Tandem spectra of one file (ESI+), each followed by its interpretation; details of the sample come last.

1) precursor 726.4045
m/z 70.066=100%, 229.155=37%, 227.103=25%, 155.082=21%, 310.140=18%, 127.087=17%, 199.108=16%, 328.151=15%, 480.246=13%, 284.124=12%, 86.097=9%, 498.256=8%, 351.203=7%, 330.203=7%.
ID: Low-mass fragments fit 155.082 C7H11N2O2+, 127.087 C6H11N2O+, 86.097 C5H12N+, 70.066 C4H8N+. Eluted at 2.4 min.

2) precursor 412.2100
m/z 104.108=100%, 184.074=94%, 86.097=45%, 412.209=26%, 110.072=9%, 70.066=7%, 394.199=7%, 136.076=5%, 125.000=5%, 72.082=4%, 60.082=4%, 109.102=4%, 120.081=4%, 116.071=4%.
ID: Tentatively the lipid LPC 9:1;O (C17H34NO8P, [M+H]+). Eluted at 2.2 min.
Peak assignments: 412.209 precursor | 394.199 C17H33NO7P+ loss of H2O | 184.074 C5H15NO4P+ | 136.076 C8H10NO+ | 125.000 C2H6O4P+ | 104.108 C5H14NO+ | 86.097 C5H12N+ | 72.082 C4H10N+ | 70.066 C4H8N+ | 60.082 C3H10N+

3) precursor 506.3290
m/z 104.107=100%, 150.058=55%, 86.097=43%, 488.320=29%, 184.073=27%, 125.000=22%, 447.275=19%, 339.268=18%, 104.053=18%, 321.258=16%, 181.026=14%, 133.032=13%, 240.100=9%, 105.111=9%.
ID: Best ion formula, uncertain: C29H48NO4S+. Another ion of the same compound would help confirm this. Eluted at 4.8 min.
Peak assignments: 488.320 C29H46NO3S+ loss of H2O | 339.268 C24H35O+ loss of C5H13NO3S | 321.258 C24H33+ loss of C5H15NO4S | 184.073 C9H12O4+• | 150.058 C5H12NO2S+ | 133.032 C5H9O2S+ | 104.107 C5H14NO+ | 104.053 C4H10NS+ | 86.097 C5H12N+

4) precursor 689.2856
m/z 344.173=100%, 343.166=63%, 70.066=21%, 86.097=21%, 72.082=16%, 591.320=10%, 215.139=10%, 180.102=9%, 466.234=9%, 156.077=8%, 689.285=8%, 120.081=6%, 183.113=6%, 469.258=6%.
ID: Low-mass fragments fit 156.077 C6H10N3O2+, 120.081 C8H10N+, 86.097 C5H12N+. Eluted at 2.8 min.

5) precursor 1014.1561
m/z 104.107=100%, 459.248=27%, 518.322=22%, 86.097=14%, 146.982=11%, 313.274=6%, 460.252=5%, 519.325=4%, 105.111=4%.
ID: Low-mass fragments fit 104.107 C5H14NO+, 86.097 C5H12N+. Eluted at 5.5 min.

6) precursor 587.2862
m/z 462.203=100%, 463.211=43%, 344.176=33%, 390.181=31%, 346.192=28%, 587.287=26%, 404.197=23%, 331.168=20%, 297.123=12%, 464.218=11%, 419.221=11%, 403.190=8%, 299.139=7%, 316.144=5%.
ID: Ion C33H39N4O6+, likely [M+H]+ of C33H38N4O6; structure open. Class: Tetrapyrroles and derivatives. Eluted at 3.6 min.
Peak assignments: 587.287 precursor | 464.218 C26H30N3O5+ loss of C7H9NO | 462.203 C26H28N3O5+ loss of C7H11NO | 404.197 C24H26N3O3+ loss of C9H13NO3 | 390.181 C23H24N3O3+ loss of C10H15NO3 | 346.192 C22H24N3O+ | 344.176 C22H22N3O+ | 331.168 C21H21N3O+• | 316.144 C20H18N3O+ | 299.139 C17H19N2O3+ | 297.123 C17H17N2O3+
Ranked candidates for C33H38N4O6 [M+H]+: C=CC1=C(C)C(=O)NC1=CC1=NC(=Cc2[nH]c(CC3NC(=O)C(CC)=C3C)c(C)c2CCC(=O)O)C(CCC(=O)O)=C1C (in silico), p=12% | none of these, p=88%

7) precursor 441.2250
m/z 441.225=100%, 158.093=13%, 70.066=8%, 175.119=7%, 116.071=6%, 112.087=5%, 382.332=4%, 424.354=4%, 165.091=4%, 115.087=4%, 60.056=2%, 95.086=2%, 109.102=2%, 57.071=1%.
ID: Candidate ion formulas, none certain: C22H29N6O4+ 0.11. Low-mass fragments fit 158.093 C6H12N3O2+, 116.071 C5H10NO2+, 115.087 C5H11N2O+, 112.087 C5H10N3+, 109.102 C8H13+, 95.086 C7H11+, 70.066 C4H8N+. Eluted at 5.2 min.

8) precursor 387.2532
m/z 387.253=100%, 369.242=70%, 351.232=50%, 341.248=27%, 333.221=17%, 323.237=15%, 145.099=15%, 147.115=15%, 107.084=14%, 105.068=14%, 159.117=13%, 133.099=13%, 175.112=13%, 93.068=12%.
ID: Ion formula C24H35O4+; adduct and structure open. A better scan would help confirm this. Eluted at 4.1 min.
Peak assignments: 387.253 precursor | 369.242 C24H33O3+ loss of H2O | 351.232 C24H31O2+ loss of 2 H2O | 341.248 C23H33O2+ loss of CH2O2 | 333.221 C24H29O+ loss of 3 H2O | 323.237 C23H31O+ loss of CH2O2 + H2O | 175.112 C12H15O+ | 159.117 C12H15+

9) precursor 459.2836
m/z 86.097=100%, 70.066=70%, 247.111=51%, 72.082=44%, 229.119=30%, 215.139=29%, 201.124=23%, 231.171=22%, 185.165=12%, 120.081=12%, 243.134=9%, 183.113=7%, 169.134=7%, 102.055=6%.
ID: Best ion formula, uncertain: C21H39N4O7+. Eluted at 2.1 min.
Peak assignments: 247.111 C16H13N3+• | 243.134 C11H19N2O4+ | 231.171 C11H23N2O3+ | 229.119 C10H17N2O4+ | 215.139 C10H19N2O3+ | 201.124 C9H17N2O3+ | 185.165 C10H21N2O+ | 183.113 C9H15N2O2+ | 169.134 C9H17N2O+ | 120.081 C8H10N+ | 102.055 C4H8NO2+ | 86.097 C5H12N+ | 72.082 C4H10N+ | 70.066 C4H8N+

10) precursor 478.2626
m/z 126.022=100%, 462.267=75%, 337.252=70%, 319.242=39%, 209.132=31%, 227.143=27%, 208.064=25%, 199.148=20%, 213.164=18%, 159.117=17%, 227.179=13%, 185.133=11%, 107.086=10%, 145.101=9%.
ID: Tentatively CC(CCC(=O)NCCS(=O)(=O)O)C1CCC2C3C(O)CC4CC(=O)CCC4(C)C3CC(O)C12C or a related isomer (C26H43NO7S, [M+H-2H2O]+). Eluted at 4.9 min.
Peak assignments: 337.252 C24H33O+ loss of C2H7NO4S | 319.242 C24H31+ loss of C2H9NO5S | 227.143 C16H19O+ | 213.164 C16H21+ | 209.132 C16H17+ | 208.064 C7H14NO4S+ | 199.148 C15H19+ | 185.133 C14H17+ | 159.117 C12H15+ | 145.101 C11H13+ | 126.022 C2H8NO3S+ | 107.086 C8H11+

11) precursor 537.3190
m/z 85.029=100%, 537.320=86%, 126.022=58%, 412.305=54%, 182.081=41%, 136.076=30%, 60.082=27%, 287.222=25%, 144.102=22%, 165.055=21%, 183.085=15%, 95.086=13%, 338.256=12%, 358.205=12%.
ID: Ion C25H49N2O8S+, likely [M+H]+ of C25H48N2O8S; structure open. Eluted at 3.7 min.
Peak assignments: 537.320 precursor | 412.305 C23H42NO5+ loss of C2H7NO3S | 358.205 C18H32NO4S+ loss of C7H17NO4 | 338.256 C19H34N2O3+• | 287.222 C16H31O4+ | 182.081 C9H12NO3+ | 165.055 C9H9O3+ | 144.102 C7H14NO2+ | 136.076 C8H10NO+ | 126.022 C2H8NO3S+ | 95.086 C7H11+ | 85.029 C4H5O2+ | 60.082 C3H10N+
Ranked candidates for C25H48N2O8S [M+H]+: C[N+](C)(C)CC(CC(=O)[O-])OC(=O)CCCCCCCCCCCCCCC(=O)NCCS(=O)(=O)O (in silico), p=22% | none of these, p=78%

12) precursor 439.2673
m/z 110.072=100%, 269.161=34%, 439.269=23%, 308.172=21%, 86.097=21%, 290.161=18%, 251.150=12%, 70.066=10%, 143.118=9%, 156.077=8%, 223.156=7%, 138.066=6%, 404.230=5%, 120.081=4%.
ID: Best ion formula, uncertain: C20H35N6O5+. This spectrum alone may not be enough to confirm it. Eluted at 2.5 min.
Peak assignments: 439.269 precursor | 404.230 C20H30N5O4+ loss of H2O + NH3 | 308.172 C14H22N5O3+ loss of C6H13NO2 | 290.161 C14H20N5O2+ loss of C6H15NO3 | 269.161 C12H21N4O3+ loss of C8H14N2O2 | 251.150 C12H19N4O2+ loss of C8H16N2O3 | 223.156 C11H19N4O+ | 156.077 C6H10N3O2+ | 143.118 C7H15N2O+ | 138.066 C6H8N3O+ | 120.081 C8H10N+ | 110.072 C5H8N3+ | 86.097 C5H12N+ | 70.066 C4H8N+

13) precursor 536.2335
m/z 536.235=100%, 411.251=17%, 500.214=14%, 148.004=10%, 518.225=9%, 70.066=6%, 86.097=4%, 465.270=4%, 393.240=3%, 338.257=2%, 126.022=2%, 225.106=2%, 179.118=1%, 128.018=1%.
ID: Mass differences fit 2 H2O to 500.214. Low-mass fragments fit 86.097 C5H12N+. Eluted at 3.0 min.

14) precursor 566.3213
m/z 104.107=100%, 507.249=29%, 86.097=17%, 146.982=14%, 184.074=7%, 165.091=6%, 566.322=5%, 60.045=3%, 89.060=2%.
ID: Tentatively the lipid LPC 20:4 (C28H50NO7P, [M+Na]+). Eluted at 5.2 min.
Peak assignments: 566.322 precursor | 507.249 C25H41NaO7P+ loss of C3H9N | 165.091 C10H13O2+ | 146.982 C2H5NaO4P+ | 104.107 C5H14NO+ | 86.097 C5H12N+

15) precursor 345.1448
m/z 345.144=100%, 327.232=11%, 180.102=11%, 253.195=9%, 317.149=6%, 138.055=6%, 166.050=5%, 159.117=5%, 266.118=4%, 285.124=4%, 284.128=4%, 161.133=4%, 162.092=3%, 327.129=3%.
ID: Mass differences fit CO to 317.149, C2H4O2 to 285.124. Low-mass fragments fit 161.133 C12H17+, 159.117 C12H15+, 138.055 C7H8NO2+. Eluted at 3.4 min.

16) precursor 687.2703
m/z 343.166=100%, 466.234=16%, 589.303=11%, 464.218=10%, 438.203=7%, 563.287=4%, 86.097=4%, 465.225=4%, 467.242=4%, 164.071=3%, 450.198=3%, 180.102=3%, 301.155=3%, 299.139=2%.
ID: Candidate ion formulas, none certain: C33H43N4O10S+ 0.10. Eluted at 2.7 min.

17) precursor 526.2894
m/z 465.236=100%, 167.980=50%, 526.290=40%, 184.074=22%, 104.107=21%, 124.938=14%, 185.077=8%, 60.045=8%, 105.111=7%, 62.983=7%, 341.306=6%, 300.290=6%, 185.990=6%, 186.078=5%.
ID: Low-mass fragments fit 104.107 C5H14NO+. Eluted at 5.6 min.

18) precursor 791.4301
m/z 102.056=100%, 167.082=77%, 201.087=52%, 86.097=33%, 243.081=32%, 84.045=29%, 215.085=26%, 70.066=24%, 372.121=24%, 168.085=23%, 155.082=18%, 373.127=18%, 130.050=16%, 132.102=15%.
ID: Ion C35H60N8NaO11+, likely [M+Na]+ of C35H60N8O11; structure open. Another ion of the same compound would help confirm this. Eluted at 2.4 min.
Peak assignments: 167.082 C8H11N2O2+ | 155.082 C7H11N2O2+ | 132.102 C6H14NO2+ | 130.050 C5H8NO3+ | 102.056 C4H8NO2+ | 86.097 C5H12N+ | 84.045 C4H6NO+ | 70.066 C4H8N+

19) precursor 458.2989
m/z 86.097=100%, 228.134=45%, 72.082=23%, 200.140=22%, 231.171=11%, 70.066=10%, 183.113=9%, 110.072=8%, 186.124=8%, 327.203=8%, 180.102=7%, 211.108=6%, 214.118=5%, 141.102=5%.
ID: Ion C21H40N5O6+, likely [M+H]+ of C21H39N5O6; structure open. Eluted at 2.4 min.
Peak assignments: 327.203 C15H27N4O4+ loss of C6H13NO2 | 231.171 C11H23N2O3+ | 228.134 C10H18N3O3+ | 214.118 C9H16N3O3+ | 211.108 C10H15N2O3+ | 200.140 C9H18N3O2+ | 186.124 C8H16N3O2+ | 183.113 C9H15N2O2+ | 180.102 C10H14NO2+ | 141.102 C7H13N2O+ | 110.072 C5H8N3+ | 86.097 C5H12N+ | 72.082 C4H10N+ | 70.066 C4H8N+

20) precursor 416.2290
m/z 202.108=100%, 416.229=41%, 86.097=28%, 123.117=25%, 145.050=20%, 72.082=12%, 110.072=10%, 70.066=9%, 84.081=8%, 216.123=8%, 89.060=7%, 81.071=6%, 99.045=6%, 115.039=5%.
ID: Candidate ion formulas, none certain: C20H34NO8+ 0.45. Low-mass fragments fit 145.050 C6H9O4+, 123.117 C9H15+, 110.072 C5H8N3+, 99.045 C5H7O2+, 89.060 C4H9O2+, 86.097 C5H12N+, 84.081 C5H10N+, 81.071 C6H9+. Eluted at 2.1 min.

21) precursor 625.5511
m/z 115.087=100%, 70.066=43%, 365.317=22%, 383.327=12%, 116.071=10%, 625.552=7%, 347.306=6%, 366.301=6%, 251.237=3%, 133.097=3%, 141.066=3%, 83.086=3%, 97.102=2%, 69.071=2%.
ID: Ion C37H73N2O5+, likely [M+H]+ of C37H72N2O5; structure open. Eluted at 5.5 min.
Peak assignments: 625.552 precursor | 383.327 C22H43N2O3+ | 366.301 C22H40NO3+ | 365.317 C22H41N2O2+ | 116.071 C5H10NO2+ | 115.087 C5H11N2O+ | 70.066 C4H8N+
Ranked candidates for C37H72N2O5 [M+H]+: Ornithine-containing lipid, CC(C)CCCCCCCCCCCC(=O)OC(CCCCCCCCCCCC(C)C)CC(=O)NC(CCCN)C(=O)O, p=19% | CCCCCCCCCCCCCCC(CC(=O)NC(CCCN)C(=O)O)OC(=O)CCCCCCCCCCCC(C)C (in silico), p=5% | none of these, p=76%

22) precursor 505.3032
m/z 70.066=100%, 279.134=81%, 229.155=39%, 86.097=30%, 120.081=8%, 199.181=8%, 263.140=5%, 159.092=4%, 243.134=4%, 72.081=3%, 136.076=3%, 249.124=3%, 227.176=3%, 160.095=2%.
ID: Ion C26H41N4O6+, likely [M+H]+ of C26H40N4O6; structure open. Class: Polypeptides. Eluted at 2.4 min.
Peak assignments: 279.134 C14H19N2O4+ | 263.140 C14H19N2O3+ | 229.155 C11H21N2O3+ | 199.181 C11H23N2O+ | 159.092 C10H11N2+ | 120.081 C8H10N+ | 86.097 C5H12N+ | 70.066 C4H8N+

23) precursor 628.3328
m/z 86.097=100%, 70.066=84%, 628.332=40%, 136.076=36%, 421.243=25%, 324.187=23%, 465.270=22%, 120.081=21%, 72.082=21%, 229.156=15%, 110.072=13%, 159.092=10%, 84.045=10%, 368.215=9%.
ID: Ion C30H47N5NaO8+, likely [M+Na]+ of C30H47N5O8; structure open. Class: Polypeptides. Another ion of the same compound would help confirm this. Eluted at 2.7 min.
Peak assignments: 628.332 precursor | 421.243 C19H34N4NaO5+ | 324.187 C11H26N5O6+ | 159.092 C10H11N2+ | 136.076 C8H10NO+ | 120.081 C8H10N+ | 110.072 C5H8N3+ | 86.097 C5H12N+ | 84.045 C4H6NO+ | 72.082 C4H10N+ | 70.066 C4H8N+

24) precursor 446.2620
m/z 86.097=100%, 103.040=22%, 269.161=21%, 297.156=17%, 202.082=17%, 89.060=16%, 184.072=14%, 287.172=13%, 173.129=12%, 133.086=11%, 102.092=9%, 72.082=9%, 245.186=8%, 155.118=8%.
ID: Ion C19H36N5O7+, likely [M+H]+ of C19H35N5O7; structure open. Eluted at 2.1 min.
Peak assignments: 297.156 C13H21N4O4+ loss of C6H15NO3 | 287.172 C12H23N4O4+ loss of C7H13NO3 | 245.186 C12H25N2O3+ | 202.082 C7H12N3O4+ | 184.072 C7H10N3O3+ | 173.129 C8H17N2O2+ | 155.118 C8H15N2O+ | 133.086 C6H13O3+ | 103.040 C4H7O3+ | 102.092 C5H12NO+ | 89.060 C4H9O2+ | 86.097 C5H12N+ | 72.082 C4H10N+

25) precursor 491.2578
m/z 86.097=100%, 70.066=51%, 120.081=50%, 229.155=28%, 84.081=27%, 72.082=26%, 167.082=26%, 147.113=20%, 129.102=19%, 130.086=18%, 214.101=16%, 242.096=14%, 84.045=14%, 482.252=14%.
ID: Low-mass fragments fit 167.082 C8H11N2O2+, 147.113 C6H15N2O2+, 130.086 C6H12NO2+, 129.102 C6H13N2O+, 120.081 C8H10N+, 86.097 C5H12N+, 84.081 C5H10N+, 84.045 C4H6NO+, 72.082 C4H10N+, 70.066 C4H8N+. Eluted at 2.4 min.

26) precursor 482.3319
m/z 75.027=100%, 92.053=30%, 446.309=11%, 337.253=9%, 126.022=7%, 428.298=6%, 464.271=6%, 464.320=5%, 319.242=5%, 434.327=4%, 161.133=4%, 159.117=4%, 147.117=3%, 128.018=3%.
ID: Tentatively CSCCNC(=O)CCC(C)C1CCC2C3C(O)C(O)C4CC(O)CCC4(C)C3CCC12C (C27H47NO4S, [M+H]+). Class: Steroids and steroid derivatives. Eluted at 4.2 min.
Peak assignments: 464.320 C27H46NO3S+ loss of H2O | 446.309 C27H44NO2S+ loss of 2 H2O | 434.327 C26H44NO4+ loss of CH4S | 428.298 C27H42NOS+ loss of 3 H2O | 337.253 C24H33O+ loss of C3H15NO3S | 319.242 C24H31+ loss of C3H17NO4S | 126.022 C2H8NO3S+ | 92.053 C3H10NS+ | 75.027 C3H7S+
Ranked candidates for C27H47NO4S [M+H]+: CSCCNC(=O)CCC(C)C1CCC2C3C(O)C(O)C4CC(O)CCC4(C)C3CCC12C, p=57% | CSCCNC(=O)CCC(C)C1CCC2C3C(O)CC4CC(O)CCC4(C)C3CC(O)C12C, p=17% | none of these, p=26%

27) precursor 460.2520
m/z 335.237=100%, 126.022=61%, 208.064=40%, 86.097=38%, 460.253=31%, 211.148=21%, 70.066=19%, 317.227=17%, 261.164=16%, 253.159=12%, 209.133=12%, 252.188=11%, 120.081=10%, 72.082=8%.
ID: Best ion formula, uncertain: C26H38NO4S+. Possibly formed in the source. Eluted at 2.6 min.
Peak assignments: 460.253 precursor | 335.237 C24H31O+ loss of C2H7NO3S | 317.227 C24H29+ loss of C2H9NO4S | 261.164 C20H21+ loss of C6H17NO4S | 253.159 C18H21O+ | 252.188 C19H24+• | 211.148 C16H19+ | 209.133 C16H17+ | 208.064 C7H14NO4S+ | 126.022 C2H8NO3S+ | 120.081 C8H10N+ | 86.097 C5H12N+ | 72.082 C4H10N+ | 70.066 C4H8N+

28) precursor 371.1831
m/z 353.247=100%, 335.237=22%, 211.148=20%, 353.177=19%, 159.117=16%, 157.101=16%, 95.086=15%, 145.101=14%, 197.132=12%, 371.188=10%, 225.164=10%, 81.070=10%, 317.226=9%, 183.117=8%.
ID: Ion C20H28NaO5+, likely [M+Na]+ of C20H28O5; structure open. Eluted at 3.3 min.

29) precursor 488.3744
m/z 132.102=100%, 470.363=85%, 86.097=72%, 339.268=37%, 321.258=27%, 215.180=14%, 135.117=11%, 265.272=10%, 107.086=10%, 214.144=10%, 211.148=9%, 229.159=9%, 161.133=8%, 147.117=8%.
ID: Tentatively leucinodeoxycholic acid, CC(C)CC(NC(=O)CCC(C)C1CCC2C3CCC4CC(O)CCC4(C)C3CC(O)C12C)C(=O)O or a related isomer (C30H51NO5, [M+H-H2O]+). Class: Steroids and steroid derivatives. Eluted at 5.0 min.
Peak assignments: 470.363 C30H48NO3+ loss of H2O | 339.268 C24H35O+ loss of C6H15NO3 | 229.159 C16H21O+ | 215.180 C16H23+ | 214.144 C11H20NO3+ | 211.148 C16H19+ | 161.133 C12H17+ | 147.117 C11H15+ | 135.117 C10H15+ | 132.102 C6H14NO2+ | 107.086 C8H11+ | 86.097 C5H12N+

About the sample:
Source: Mus musculus
MS platform: Q Exactive
Study design: Mouse fecal samples from ApoE knockout mice were analysed by LC-MS/MS to validate novel bile acid conjugates annotated by the COSMIC workflow. Runs include synthetic bile acid standards, fecal samples and samples spiked with standards.
Preparation in this study: Fecal extracts and synthetic bile acid standards analysed by LC-MS/MS on a Q Exactive; some samples spiked with standards at 0.3 uM.
Sample metadata: treatment: no spike-in; genotype: ApoE knockout; material: feces
Data set: ApoE KO additional experiments with bile acids
